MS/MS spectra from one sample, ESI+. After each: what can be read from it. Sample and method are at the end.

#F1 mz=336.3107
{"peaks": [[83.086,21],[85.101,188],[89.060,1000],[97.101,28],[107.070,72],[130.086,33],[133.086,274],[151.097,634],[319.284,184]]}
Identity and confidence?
Precursor loses NH3 to 319.284. Likely Triethylene Glycol Monododecyl Ether, CCCCCCCCCCCCOCCOCCOCCO or a close isomer (C18H38O4, [M+NH4]+). Confidence 0.72. Observed at 10.9 min.
Chance of each structure for C18H38O4 [M+NH4]+: Triethylene Glycol Monododecyl Ether, CCCCCCCCCCCCOCCOCCOCCO 72% | 2-[2-[2-(10-methylundecoxy)ethoxy]ethoxy]ethanol, CC(C)CCCCCCCCCOCCOCCOCCO 6% | 2-[2-[2-(3-methylundecoxy)ethoxy]ethoxy]ethanol, CCCCCCCCC(C)CCOCCOCCOCCO 5% | 2-[2-[2-(9-methylundecoxy)ethoxy]ethoxy]ethanol, CCC(C)CCCCCCCCOCCOCCOCCO 4% | 2-[2-[2-(5-methylundecoxy)ethoxy]ethoxy]ethanol, CCCCCCC(C)CCCCOCCOCCOCCO 3% | something else 10%

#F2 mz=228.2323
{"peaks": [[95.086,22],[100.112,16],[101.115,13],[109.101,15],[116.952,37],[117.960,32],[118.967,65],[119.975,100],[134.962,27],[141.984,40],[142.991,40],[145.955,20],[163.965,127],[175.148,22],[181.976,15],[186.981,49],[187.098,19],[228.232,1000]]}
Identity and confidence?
Reads as inorganic or metal-containing ion. Confidence 0.80. Observed at 11.0 min.

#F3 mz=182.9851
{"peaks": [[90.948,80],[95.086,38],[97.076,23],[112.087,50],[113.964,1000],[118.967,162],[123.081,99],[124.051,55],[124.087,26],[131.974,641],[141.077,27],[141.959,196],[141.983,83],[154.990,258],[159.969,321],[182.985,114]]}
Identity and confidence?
Reads as inorganic or metal-containing ion. Confidence 0.80. Observed at 11.0 min.

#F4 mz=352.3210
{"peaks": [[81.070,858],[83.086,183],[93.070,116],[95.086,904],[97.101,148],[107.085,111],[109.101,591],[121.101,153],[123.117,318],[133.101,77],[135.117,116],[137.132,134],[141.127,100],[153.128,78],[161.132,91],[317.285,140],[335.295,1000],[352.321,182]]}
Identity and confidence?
Precursor loses NH3 to 335.295, H2O + NH3 to 317.285. Tentatively the lipid FA 22:3 (C22H38O2, [M+NH4]+). Confidence 0.55. Observed at 11.0 min.

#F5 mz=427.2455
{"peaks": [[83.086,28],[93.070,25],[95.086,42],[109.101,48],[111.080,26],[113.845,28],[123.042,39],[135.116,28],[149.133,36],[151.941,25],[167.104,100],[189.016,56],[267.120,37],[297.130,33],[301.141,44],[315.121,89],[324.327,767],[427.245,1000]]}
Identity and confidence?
Assigned ions: 315.121 C16H20NaO5+, 189.016 C8H6NaO4+, 167.104 C8H16NaO2+, 109.101 C8H13+. Best ion formula, uncertain: C24H36NaO5+. Observed at 11.0 min.

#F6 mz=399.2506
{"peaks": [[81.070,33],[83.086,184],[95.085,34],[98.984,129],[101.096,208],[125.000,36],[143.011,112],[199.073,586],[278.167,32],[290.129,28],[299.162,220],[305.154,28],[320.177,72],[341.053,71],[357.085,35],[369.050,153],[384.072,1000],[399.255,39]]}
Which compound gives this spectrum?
Peaks explained: 299.162 C12H28O6P+, 199.073 C6H16O5P+, 143.011 C2H8O5P+, 101.096 C6H13O+, 98.984 H4O4P+, 83.086 C6H11+. Ion formula C18H40O7P+; adduct and structure open. Confidence 0.93. Observed at 11.1 min.

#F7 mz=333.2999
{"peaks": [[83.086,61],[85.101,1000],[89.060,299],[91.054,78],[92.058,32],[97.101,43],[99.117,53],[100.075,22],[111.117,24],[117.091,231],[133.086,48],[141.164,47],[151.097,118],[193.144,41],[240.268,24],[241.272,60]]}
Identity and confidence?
Fragments: 151.097 C6H15O4+, 117.091 C6H13O2+, 85.101 C6H13+. [M+H]+ of C19H40O4; a weak lead is 2-[2-(2-tridecoxyethoxy)ethoxy]ethanol, CCCCCCCCCCCCCOCCOCCOCCO or something close to it. Likely class: Organooxygen compounds. Confidence 0.51. Observed at 11.1 min.
Chance of each structure for C19H40O4 [M+H]+: 1-[1-(1-decoxypropan-2-yloxy)propan-2-yloxy]propan-2-ol, CCCCCCCCCCOCC(C)OCC(C)OCC(C)O 26% | 2-[2-(2-tridecoxyethoxy)ethoxy]ethanol, CCCCCCCCCCCCCOCCOCCOCCO 11% | CC(CO)OCC(C)OCC(C)OC(C)(C)C(C)CC(C)(C)C 3% | something else 60%

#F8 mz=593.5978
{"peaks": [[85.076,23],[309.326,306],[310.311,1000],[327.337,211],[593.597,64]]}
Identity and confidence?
Peaks explained: 327.337 C20H43N2O+, 310.311 C20H40NO+, 309.326 C20H41N2+. Likely CCCCCCCCCCCCCCCCCC(=O)NCCNC(=O)CCCCCCCCCCCCCCCCC or a close isomer (C38H76N2O2, [M+H]+). Confidence 0.75. Observed at 11.1 min.
Chance of each structure for C38H76N2O2 [M+H]+: CCCCCCCCCCCCCCCCCC(=O)NCCNC(=O)CCCCCCCCCCCCCCCCC 75% | something else 25%

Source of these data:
Source given for the study: environmental samples
Mass spectrometer: Q Exactive
Sample: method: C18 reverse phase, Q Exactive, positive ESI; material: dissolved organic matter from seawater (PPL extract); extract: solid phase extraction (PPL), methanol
Project: Lab ETNP 2017 and 2018
Tags: DOM, marine metabolomes
